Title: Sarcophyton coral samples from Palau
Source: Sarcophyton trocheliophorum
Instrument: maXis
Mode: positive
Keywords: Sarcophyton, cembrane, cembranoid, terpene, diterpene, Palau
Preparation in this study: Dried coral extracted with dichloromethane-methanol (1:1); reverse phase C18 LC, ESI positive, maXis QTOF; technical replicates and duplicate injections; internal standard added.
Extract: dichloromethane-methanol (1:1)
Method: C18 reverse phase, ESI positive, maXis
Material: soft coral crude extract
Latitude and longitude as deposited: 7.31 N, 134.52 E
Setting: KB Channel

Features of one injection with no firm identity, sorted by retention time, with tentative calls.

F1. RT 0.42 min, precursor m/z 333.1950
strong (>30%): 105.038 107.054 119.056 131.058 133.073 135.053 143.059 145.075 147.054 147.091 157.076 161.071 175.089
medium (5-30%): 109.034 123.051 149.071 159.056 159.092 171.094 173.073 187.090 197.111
No formula scored well. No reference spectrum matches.

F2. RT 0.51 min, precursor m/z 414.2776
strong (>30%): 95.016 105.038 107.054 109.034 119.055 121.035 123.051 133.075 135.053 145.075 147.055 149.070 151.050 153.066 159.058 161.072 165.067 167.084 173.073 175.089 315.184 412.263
By mass alone: 153.066 C7H9N2O2+, 151.050 C7H7N2O2+. No formula scored well. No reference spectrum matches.

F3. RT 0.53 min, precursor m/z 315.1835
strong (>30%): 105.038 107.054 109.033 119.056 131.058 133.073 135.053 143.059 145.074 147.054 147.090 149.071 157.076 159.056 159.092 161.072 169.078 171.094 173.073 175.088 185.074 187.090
No formula scored well. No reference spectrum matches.

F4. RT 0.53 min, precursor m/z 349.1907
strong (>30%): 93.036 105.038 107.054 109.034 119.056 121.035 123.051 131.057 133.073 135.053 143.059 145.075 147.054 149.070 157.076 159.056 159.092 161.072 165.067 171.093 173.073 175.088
No formula scored well. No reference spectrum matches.

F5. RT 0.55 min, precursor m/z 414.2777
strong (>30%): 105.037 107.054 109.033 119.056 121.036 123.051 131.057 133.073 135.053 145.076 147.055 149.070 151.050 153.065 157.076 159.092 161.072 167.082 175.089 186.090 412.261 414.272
By mass alone: 167.082 C8H11N2O2+, 145.076 C9H9N2+. No formula scored well. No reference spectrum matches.

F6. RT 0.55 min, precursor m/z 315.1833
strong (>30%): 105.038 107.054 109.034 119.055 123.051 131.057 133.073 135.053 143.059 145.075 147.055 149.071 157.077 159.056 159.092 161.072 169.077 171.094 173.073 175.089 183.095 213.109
No formula scored well. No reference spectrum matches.

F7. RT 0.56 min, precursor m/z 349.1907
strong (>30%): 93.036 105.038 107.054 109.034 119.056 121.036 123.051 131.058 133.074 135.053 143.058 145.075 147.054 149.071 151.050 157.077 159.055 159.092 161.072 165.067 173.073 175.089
Tentative composition C22H25N2O2+. This ion alone may not settle the call. Some main peaks are unassigned, so the spectrum may be mixed.

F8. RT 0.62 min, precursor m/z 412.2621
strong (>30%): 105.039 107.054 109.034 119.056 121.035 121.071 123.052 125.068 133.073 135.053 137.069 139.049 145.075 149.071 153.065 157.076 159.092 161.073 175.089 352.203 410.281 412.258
No formula scored well. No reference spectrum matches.

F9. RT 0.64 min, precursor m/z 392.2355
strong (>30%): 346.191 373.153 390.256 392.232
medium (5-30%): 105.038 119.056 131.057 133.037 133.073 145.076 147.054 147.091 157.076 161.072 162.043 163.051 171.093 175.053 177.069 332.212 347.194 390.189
By mass alone: 145.076 C9H9N2+. No formula scored well. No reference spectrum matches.

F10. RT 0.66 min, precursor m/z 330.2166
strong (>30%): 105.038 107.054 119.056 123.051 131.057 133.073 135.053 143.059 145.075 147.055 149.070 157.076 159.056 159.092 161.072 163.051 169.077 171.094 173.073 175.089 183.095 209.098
No formula scored well. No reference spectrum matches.

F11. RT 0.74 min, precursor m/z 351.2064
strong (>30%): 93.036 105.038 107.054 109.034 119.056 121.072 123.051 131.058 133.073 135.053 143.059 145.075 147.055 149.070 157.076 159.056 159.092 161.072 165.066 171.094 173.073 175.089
No formula scored well. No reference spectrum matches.

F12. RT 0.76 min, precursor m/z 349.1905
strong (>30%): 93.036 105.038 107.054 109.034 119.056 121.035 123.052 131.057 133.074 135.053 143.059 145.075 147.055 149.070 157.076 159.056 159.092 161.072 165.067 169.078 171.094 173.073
Tentative composition C22H25N2O2+. This ion alone may not settle the call. Some main peaks are unassigned, so the spectrum may be mixed.

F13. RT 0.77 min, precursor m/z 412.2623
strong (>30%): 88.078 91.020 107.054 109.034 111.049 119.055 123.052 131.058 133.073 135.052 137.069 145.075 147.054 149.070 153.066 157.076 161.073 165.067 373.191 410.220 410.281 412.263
By mass alone: 153.066 C7H9N2O2+. No formula scored well. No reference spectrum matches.

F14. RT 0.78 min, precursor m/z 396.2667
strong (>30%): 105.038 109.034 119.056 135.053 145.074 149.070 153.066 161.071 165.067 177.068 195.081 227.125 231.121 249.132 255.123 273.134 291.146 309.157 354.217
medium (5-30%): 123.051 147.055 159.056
By mass alone: 153.066 C7H9N2O2+. No formula scored well. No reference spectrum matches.

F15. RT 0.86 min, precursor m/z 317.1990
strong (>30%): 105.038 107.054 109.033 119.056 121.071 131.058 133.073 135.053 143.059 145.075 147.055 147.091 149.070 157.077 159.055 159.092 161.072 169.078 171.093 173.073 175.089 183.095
No formula scored well. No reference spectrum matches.

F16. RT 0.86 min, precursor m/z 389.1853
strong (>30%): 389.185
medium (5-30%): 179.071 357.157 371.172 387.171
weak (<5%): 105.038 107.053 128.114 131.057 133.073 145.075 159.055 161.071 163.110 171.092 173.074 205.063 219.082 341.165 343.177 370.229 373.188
Losses from the precursor: CH4O to 357.157. No formula scored well. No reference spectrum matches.

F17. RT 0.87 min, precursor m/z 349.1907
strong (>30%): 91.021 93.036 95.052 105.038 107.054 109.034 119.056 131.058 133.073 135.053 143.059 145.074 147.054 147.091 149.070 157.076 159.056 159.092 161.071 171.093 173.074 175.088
No formula scored well. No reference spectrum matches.

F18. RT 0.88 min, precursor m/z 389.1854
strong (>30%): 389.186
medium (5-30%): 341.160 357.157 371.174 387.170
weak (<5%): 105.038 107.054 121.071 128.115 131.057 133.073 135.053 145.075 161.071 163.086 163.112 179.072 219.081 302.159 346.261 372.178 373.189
Losses from the precursor: H2O to 371.174, CH4O to 357.157. By mass alone: 163.112 C11H15O+. No formula scored well. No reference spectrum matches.

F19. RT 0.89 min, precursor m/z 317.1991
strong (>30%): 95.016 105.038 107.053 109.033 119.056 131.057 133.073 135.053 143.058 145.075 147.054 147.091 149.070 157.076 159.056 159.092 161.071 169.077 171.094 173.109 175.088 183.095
No formula scored well. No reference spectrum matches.

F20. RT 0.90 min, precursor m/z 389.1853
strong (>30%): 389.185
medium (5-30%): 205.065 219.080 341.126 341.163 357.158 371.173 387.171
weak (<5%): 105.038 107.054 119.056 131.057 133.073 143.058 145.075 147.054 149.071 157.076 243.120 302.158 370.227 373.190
Tentative composition C24H25N2O3+. A better scan would help confirm this.

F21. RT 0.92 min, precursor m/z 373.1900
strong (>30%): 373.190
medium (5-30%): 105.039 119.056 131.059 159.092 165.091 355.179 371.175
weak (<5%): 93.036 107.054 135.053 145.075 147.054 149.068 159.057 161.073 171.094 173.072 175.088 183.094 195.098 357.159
Losses from the precursor: H2O to 355.179. By mass alone: 145.075 C9H9N2+. No formula scored well. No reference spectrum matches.

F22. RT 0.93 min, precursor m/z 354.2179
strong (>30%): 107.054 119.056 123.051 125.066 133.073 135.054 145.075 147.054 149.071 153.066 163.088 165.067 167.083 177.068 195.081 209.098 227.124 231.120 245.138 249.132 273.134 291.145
By mass alone: 153.066 C7H9N2O2+. No formula scored well. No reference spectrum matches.
